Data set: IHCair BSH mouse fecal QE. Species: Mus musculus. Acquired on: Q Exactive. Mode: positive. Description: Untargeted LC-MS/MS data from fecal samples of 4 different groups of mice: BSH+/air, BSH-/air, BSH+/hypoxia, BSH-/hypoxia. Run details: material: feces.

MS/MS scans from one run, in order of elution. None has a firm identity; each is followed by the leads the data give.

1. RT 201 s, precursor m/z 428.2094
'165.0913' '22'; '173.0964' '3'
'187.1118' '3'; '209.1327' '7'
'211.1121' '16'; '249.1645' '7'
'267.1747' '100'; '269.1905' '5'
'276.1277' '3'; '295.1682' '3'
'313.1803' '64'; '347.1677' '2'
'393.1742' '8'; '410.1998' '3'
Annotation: Tentative composition C21H34NO6S+. This scan alone may not settle the call.
Peak formulas, by exact mass: 393.1742: C21H29O5S+ (loss of H2O + NH3); 313.1803: C20H25O3+; 269.1905: C19H25O+; 267.1747: C19H23O+; 249.1645: C19H21+; 211.1121: C15H15O+; 209.1327: C16H17+; 165.0913: C10H13O2+

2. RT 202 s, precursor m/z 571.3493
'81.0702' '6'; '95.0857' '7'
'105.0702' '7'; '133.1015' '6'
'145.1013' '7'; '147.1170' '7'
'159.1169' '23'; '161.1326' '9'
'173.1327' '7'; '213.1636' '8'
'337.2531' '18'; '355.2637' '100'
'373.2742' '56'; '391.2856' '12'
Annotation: Ion C30H51O10+, likely [M+H]+ of C30H50O10; structure open. Much of the strong signal is not assigned to this ion.

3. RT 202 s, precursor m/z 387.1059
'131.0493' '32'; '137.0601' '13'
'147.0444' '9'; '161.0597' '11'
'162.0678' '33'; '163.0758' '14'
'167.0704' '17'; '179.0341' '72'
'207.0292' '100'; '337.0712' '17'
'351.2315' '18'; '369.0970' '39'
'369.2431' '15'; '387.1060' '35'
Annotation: Tentative composition C18H20NaO8+.
Peak formulas, by exact mass: 387.1060: C18H20NaO8+ (precursor); 207.0292: C10H7O5+; 179.0341: C9H7O4+; 167.0704: C9H11O3+; 163.0758: C10H11O2+; 162.0678: C10H10O2+•; 161.0597: C10H9O2+; 147.0444: C9H7O2+; 137.0601: C8H9O2+; 131.0493: C9H7O+

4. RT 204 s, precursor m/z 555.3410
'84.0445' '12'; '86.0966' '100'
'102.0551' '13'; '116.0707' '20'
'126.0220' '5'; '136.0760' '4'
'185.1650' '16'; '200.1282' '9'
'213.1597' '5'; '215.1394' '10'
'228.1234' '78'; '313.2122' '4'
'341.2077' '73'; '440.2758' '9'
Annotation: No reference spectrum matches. Tentative formulas, best first: C30H48N2NaO6+ (score 0.09, explains 100%). Small ions: 116.0707 C5H10NO2+, 102.0551 C4H8NO2+, 86.0966 C5H12N+, 84.0445 C4H6NO+.

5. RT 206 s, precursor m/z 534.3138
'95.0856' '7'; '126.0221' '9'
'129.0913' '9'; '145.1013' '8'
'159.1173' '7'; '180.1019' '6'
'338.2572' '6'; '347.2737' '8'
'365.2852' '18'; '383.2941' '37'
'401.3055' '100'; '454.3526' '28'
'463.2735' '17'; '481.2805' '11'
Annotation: Ion formula C26H48NO8S+; adduct and structure open.

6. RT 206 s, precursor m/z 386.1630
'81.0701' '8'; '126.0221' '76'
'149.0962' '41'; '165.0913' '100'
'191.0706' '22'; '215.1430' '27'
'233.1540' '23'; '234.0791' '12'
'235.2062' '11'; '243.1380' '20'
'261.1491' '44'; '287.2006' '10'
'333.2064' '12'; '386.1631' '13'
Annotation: Ion C18H28NO6S+, likely [M+H]+ of C18H27NO6S; structure open.
Ranked candidates for C18H27NO6S [M+H]+: 0.32 alpha-CEHC taurine, Cc1c(C)c2c(c(C)c1O)CCC(C)(CCC(=O)NCCS(=O)(=O)O)O2; 0.68 not listed
Peak formulas, by exact mass: 386.1631: C18H28NO6S+ (precursor); 261.1491: C16H21O3+; 243.1380: C16H19O2+; 235.2062: C16H27O+; 234.0791: C9H16NO4S+; 233.1540: C15H21O2+; 215.1430: C15H19O+; 191.0706: C11H11O3+; 165.0913: C10H13O2+; 149.0962: C10H13O+; 126.0221: C2H8NO3S+; 81.0701: C6H9+

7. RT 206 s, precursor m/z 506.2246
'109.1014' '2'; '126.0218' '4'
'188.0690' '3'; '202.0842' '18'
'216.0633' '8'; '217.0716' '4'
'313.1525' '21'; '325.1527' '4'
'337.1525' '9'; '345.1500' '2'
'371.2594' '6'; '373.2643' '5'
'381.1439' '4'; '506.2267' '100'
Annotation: Ion C26H33N3NaO6+, likely [M+Na]+ of C26H33N3O6; structure open.
Peak formulas, by exact mass: 506.2267: C26H33N3NaO6+ (precursor); 345.1500: C23H21O3+; 337.1525: C18H22N2NaO3+; 325.1527: C17H22N2NaO3+; 313.1525: C16H22N2NaO3+; 217.0716: C9H13O6+; 216.0633: C10H11NNaO3+; 202.0842: C10H13NNaO2+; 188.0690: C9H11NNaO2+; 109.1014: C8H13+

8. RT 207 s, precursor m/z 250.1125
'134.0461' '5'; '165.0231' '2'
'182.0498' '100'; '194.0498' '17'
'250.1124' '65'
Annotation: Tentatively N-(3-methylbut-2-enyl)-2-methylsulfanyl-7H-purin-6-amine, CSc1nc(NCC=C(C)C)c2[nH]cnc2n1 (C11H15N5S, [M+H]+).
Ranked candidates for C11H15N5S [M+H]+: 0.61 N-(3-methylbut-2-enyl)-2-methylsulfanyl-7H-purin-6-amine, CSc1nc(NCC=C(C)C)c2[nH]cnc2n1; 0.39 not listed
Peak formulas, by exact mass: 250.1124: C11H16N5S+ (precursor); 194.0498: C7H8N5S+ (loss of C4H8); 182.0498: C6H8N5S+ (loss of C5H8); 134.0461: C5H4N5+

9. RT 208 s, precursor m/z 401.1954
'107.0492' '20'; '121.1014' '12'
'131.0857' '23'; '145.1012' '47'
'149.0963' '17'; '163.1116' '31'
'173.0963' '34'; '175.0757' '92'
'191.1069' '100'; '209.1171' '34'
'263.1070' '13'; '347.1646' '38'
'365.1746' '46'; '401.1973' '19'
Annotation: Ion C23H29O6+, likely [M+H]+ of C23H28O6; structure open.
Peak formulas, by exact mass: 401.1973: C23H29O6+ (precursor); 365.1746: C23H25O4+ (loss of 2 H2O); 347.1646: C23H23O3+ (loss of 3 H2O); 209.1171: C12H17O3+; 191.1069: C12H15O2+; 175.0757: C11H11O2+; 173.0963: C12H13O+; 163.1116: C11H15O+; 149.0963: C10H13O+; 145.1012: C11H13+; 131.0857: C10H11+; 121.1014: C9H13+; 107.0492: C7H7O+

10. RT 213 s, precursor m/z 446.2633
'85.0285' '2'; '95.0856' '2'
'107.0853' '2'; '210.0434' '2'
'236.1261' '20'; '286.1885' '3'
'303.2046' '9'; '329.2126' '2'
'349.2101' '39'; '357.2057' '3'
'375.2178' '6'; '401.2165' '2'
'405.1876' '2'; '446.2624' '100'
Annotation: Ion C22H37N3NaO5+, likely [M+Na]+ of C22H37N3O5; structure open.
Peak formulas, by exact mass: 446.2624: C22H37N3NaO5+ (precursor); 349.2101: C17H30N2NaO4+ (loss of C5H7NO); 329.2126: C21H29O3+; 303.2046: C16H28N2NaO2+; 286.1885: C15H25N3NaO+; 236.1261: C11H19NNaO3+; 107.0853: C8H11+; 95.0856: C7H11+; 85.0285: C4H5O2+

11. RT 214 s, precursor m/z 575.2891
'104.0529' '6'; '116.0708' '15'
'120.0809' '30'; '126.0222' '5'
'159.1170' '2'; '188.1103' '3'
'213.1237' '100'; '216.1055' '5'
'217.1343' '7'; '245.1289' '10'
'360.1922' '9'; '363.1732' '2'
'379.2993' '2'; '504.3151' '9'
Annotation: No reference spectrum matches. Formula: undetermined. Small ions: 120.0809 C8H10N+, 116.0708 C5H10NO2+. Possible markers: 120.0809 (phenylalanine immonium).

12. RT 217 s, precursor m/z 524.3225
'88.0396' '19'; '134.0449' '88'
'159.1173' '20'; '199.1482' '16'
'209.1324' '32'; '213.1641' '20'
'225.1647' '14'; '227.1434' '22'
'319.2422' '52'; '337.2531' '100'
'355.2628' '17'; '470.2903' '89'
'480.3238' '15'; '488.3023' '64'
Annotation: Ion C28H46NO8+, likely [M+H]+ of C28H45NO8; structure open.
Peak formulas, by exact mass: 488.3023: C28H42NO6+ (loss of 2 H2O); 470.2903: C28H40NO5+ (loss of 3 H2O); 355.2628: C24H35O2+; 227.1434: C16H19O+; 225.1647: C17H21+; 213.1641: C16H21+; 209.1324: C16H17+; 199.1482: C15H19+; 159.1173: C12H15+; 134.0449: C4H8NO4+; 88.0396: C3H6NO2+

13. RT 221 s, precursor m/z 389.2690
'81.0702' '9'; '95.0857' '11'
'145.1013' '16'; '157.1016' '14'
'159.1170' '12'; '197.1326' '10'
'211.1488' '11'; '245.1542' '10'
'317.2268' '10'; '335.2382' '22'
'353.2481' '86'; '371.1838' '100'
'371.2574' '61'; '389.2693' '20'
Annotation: Ion formula C24H37O4+; adduct and structure open.
Peak formulas, by exact mass: 389.2693: C24H37O4+ (precursor); 371.2574: C24H35O3+ (loss of H2O); 353.2481: C24H33O2+ (loss of 2 H2O); 335.2382: C24H31O+ (loss of 3 H2O); 317.2268: C24H29+ (loss of H8O4); 245.1542: C16H21O2+; 211.1488: C16H19+; 197.1326: C15H17+; 159.1170: C12H15+; 157.1016: C12H13+; 145.1013: C11H13+; 95.0857: C7H11+; 81.0702: C6H9+

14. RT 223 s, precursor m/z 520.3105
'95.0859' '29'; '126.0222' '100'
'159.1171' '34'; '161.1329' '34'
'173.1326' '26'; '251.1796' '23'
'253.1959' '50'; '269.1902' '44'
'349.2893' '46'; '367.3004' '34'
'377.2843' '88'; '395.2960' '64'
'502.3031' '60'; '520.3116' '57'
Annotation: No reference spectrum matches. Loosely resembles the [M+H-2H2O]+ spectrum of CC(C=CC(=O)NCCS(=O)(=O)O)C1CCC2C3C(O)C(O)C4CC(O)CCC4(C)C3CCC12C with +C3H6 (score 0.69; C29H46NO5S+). Tentative formulas, best first: C29H46NO5S+ (score 0.80, explains 94%). If C29H46NO5S+: main product ions: 395.2960 C27H39O2+, 377.2843 C27H37O+, 367.3004 C26H39O+, 349.2893 C26H37+, 269.1902 C19H25O+, 253.1959 C19H25+, 251.1796 C19H23+, 173.1326 C13H17+, 161.1329 C12H17+, 159.1171 C12H15+, 126.0222 C2H8NO3S+, 95.0859 C7H11+.

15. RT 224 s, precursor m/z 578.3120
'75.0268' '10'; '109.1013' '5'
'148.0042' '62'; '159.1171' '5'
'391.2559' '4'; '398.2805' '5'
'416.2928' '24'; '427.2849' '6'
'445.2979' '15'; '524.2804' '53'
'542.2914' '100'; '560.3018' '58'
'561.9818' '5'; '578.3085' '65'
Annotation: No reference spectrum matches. Tentative formulas, best first: C29H49NNaO7S+ (score 0.44, explains 94%). Precursor loses H2O to 560.3018, 2 H2O to 542.2914, 3 H2O to 524.2804.

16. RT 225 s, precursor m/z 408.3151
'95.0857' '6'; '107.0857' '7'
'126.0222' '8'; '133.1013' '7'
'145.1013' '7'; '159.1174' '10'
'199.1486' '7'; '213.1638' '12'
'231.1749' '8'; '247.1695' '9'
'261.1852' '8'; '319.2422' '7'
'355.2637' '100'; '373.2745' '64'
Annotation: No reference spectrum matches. Formula: undetermined. Small ions: 159.1174 C12H15+, 145.1013 C11H13+, 133.1013 C10H13+, 107.0857 C8H11+, 95.0857 C7H11+.

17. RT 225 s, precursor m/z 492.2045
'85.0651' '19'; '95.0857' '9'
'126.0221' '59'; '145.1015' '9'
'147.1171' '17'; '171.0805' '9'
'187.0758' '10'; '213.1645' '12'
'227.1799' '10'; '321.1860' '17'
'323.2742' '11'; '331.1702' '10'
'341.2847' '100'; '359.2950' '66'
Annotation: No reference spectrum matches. Formula: undetermined. Small ions: 147.1171 C11H15+, 145.1015 C11H13+, 95.0857 C7H11+, 85.0651 C5H9O+.

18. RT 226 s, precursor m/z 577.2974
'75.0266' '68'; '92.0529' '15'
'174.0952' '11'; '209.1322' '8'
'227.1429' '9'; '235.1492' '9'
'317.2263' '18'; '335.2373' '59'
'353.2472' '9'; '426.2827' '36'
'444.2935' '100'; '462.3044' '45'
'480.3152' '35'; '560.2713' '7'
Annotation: Ion C27H49N2O7S2+, likely [M+NH4]+ of C27H45NO7S2; structure open.
Ranked candidates for C27H45NO7S2 [M+NH4]+: 0.20 CSCCNC(=O)CCC(C)C1CCC2C3C(=O)CC4CC(OS(=O)(=O)O)CCC4(C)C3CC(O)C12C (in silico); 0.80 not listed
Peak formulas, by exact mass: 560.2713: C27H46NO7S2+ (loss of NH3); 480.3152: C27H46NO4S+ (loss of H3NO3S); 235.1492: C18H19+; 227.1429: C16H19O+; 174.0952: C8H16NOS+; 92.0529: C3H10NS+; 75.0266: C3H7S+

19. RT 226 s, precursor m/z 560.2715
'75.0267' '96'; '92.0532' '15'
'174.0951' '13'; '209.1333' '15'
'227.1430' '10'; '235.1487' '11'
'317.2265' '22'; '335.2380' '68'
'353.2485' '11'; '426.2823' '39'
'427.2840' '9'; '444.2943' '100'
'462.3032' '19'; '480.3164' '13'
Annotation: Tentative composition C27H46NO7S2+.
Ranked candidates for C27H45NO7S2 [M+H]+: 0.12 CSCCNC(=O)CCC(C)C1CCC2C3C(=O)CC4CC(OS(=O)(=O)O)CCC4(C)C3CC(O)C12C (in silico); 0.88 not listed
Peak formulas, by exact mass: 480.3164: C27H46NO4S+ (loss of SO3); 462.3032: C27H44NO3S+ (loss of H2O4S); 444.2943: C23H42NO7+; 426.2823: C24H42O4S+•; 353.2485: C24H33O2+; 335.2380: C24H31O+; 317.2265: C24H29+; 235.1487: C18H19+; 227.1430: C16H19O+; 209.1333: C16H17+; 174.0951: C8H16NOS+; 92.0532: C3H10NS+; 75.0267: C3H7S+

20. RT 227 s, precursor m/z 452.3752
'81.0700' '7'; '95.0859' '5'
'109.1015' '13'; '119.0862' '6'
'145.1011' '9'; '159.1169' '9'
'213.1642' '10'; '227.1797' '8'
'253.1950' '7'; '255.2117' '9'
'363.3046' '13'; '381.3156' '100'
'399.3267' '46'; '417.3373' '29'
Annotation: Ion C27H50NO4+, likely [M+NH4]+ of C27H46O4; structure open. Likely class: Steroids and steroid derivatives.
Ranked candidates for C27H46O4 [M+NH4]+: 0.12 3alpha,7alpha,12alpha-trihydroxy-5beta-cholestan-26-al, CC(C=O)CCCC(C)C1CCC2C3C(O)CC4CC(O)CCC4(C)C3CC(O)C12C; 0.04 5-Cholestene-3beta,7alpha,12alpha,25-tetrol, CC(CCCC(C)(C)O)C1CCC2C3C(O)C=C4CC(O)CCC4(C)C3CC(O)C12C; 0.03 CC(CCC(O)C(C)(C)O)C1CCC2C3C(O)CC4CC(=O)CCC4(C)C3CCC12C; 0.81 not listed
Peak formulas, by exact mass: 417.3373: C27H45O3+ (loss of H2O + NH3); 399.3267: C27H43O2+ (loss of 2 H2O + NH3); 381.3156: C27H41O+ (loss of H9NO3); 363.3046: C27H39+ (loss of H11NO4); 227.1797: C17H23+; 213.1642: C16H21+; 159.1169: C12H15+; 145.1011: C11H13+; 119.0862: C9H11+; 109.1015: C8H13+; 95.0859: C7H11+; 81.0700: C6H9+

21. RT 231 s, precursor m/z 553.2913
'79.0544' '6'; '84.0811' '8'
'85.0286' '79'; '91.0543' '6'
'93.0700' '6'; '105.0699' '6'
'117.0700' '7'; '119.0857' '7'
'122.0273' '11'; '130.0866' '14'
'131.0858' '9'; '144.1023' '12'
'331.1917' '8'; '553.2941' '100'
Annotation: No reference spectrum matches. Tentative formulas, best first: C31H41N2O7+ (score 0.35, explains 91%). Small ions: 144.1023 C7H14NO2+, 131.0858 C10H11+, 130.0866 C6H12NO2+, 119.0857 C9H11+, 117.0700 C9H9+, 105.0699 C8H9+, 93.0700 C7H9+, 91.0543 C7H7+, 85.0286 C4H5O2+, 84.0811 C5H10N+, 79.0544 C6H7+.

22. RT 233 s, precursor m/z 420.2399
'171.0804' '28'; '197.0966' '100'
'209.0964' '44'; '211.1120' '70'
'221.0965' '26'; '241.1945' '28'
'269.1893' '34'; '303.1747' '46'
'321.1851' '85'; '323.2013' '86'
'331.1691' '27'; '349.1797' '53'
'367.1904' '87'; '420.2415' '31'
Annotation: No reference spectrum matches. Tentative formulas, best first: C23H34NO6+ (score 0.37, explains 89%).

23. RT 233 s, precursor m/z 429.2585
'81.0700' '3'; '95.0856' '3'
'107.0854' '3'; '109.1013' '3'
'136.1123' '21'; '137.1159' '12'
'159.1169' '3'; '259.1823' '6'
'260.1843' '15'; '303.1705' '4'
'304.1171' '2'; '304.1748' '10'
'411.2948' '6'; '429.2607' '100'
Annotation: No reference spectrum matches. Formula: undetermined. Small ions: 159.1169 C12H15+, 136.1123 C9H14N+, 109.1013 C8H13+, 107.0854 C8H11+, 95.0856 C7H11+, 81.0700 C6H9+.

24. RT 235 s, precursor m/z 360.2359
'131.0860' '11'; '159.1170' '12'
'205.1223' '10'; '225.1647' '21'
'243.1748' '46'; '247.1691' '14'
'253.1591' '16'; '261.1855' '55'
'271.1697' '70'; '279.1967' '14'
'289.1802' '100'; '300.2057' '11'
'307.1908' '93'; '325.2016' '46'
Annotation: Ion C18H34NO6+, likely [M+NH4]+ of C18H30O6; structure open.
Peak formulas, by exact mass: 325.2016: C18H29O5+ (loss of H2O + NH3); 307.1908: C18H27O4+ (loss of 2 H2O + NH3); 289.1802: C18H25O3+ (loss of H9NO3); 279.1967: C17H27O3+ (loss of CH7NO3); 271.1697: C18H23O2+ (loss of H11NO4); 261.1855: C17H25O2+ (loss of CH9NO4); 247.1691: C16H23O2+; 243.1748: C17H23O+; 225.1647: C17H21+; 159.1170: C12H15+; 131.0860: C10H11+

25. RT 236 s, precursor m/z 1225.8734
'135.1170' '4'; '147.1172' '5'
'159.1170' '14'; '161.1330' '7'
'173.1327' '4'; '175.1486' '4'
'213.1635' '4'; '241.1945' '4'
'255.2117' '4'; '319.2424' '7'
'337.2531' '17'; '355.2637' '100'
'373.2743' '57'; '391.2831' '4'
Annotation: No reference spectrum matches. Formula: undetermined. Small ions: 161.1330 C12H17+, 159.1170 C12H15+, 147.1172 C11H15+.

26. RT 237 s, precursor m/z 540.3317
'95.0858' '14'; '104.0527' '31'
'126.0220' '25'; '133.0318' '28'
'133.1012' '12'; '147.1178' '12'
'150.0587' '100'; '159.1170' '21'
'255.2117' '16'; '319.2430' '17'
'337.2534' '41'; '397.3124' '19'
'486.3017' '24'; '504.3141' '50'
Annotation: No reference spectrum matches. Formula: undetermined. Precursor loses 3 H2O to 486.3017, C8H13NO5 to 337.2534. Small ions: 159.1170 C12H15+, 147.1178 C11H15+, 133.1012 C10H13+, 95.0858 C7H11+.

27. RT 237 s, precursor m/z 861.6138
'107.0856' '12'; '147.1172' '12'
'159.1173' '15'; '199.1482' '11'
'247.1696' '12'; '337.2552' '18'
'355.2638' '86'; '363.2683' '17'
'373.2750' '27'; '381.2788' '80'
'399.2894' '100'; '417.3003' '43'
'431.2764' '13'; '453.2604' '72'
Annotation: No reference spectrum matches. Formula: undetermined. Small ions: 159.1173 C12H15+, 147.1172 C11H15+, 107.0856 C8H11+.

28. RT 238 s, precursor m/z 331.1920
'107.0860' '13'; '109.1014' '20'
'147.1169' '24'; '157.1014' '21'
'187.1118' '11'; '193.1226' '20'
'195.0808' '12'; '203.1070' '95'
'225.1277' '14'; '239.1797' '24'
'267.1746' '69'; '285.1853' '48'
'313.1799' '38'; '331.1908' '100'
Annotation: Ion C20H27O4+, likely [M+H]+ of C20H26O4; structure open.
Ranked candidates for C20H26O4 [M+H]+: 0.12 CC(C(=O)O)c1ccc2c(c1)CCC1C(C)(C(=O)O)CCCC21C; 0.05 15-Hydroxy-7-oxodehydroabietic acid, CC(C)(O)c1ccc2c(c1)C(=O)CC1C(C)(C(=O)O)CCCC21C; 0.83 not listed
Peak formulas, by exact mass: 331.1908: C20H27O4+ (precursor); 313.1799: C20H25O3+ (loss of H2O); 285.1853: C19H25O2+ (loss of CH2O2); 267.1746: C19H23O+ (loss of CH2O2 + H2O); 239.1797: C18H23+ (loss of C2H4O4); 225.1277: C16H17O+; 203.1070: C13H15O2+; 193.1226: C12H17O2+; 187.1118: C13H15O+; 157.1014: C12H13+; 147.1169: C11H15+; 109.1014: C8H13+; 107.0860: C8H11+

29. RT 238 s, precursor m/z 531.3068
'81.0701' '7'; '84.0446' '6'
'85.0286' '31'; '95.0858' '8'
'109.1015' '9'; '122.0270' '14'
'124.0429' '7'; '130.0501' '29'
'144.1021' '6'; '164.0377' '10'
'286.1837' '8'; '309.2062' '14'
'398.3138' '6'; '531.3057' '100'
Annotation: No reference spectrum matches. Formula: undetermined. Small ions: 144.1021 C7H14NO2+, 130.0501 C5H8NO3+, 109.1015 C8H13+, 95.0858 C7H11+, 85.0286 C4H5O2+, 84.0446 C4H6NO+, 81.0701 C6H9+. Possible markers: 84.0446 (glutamate or glutamine fragment).
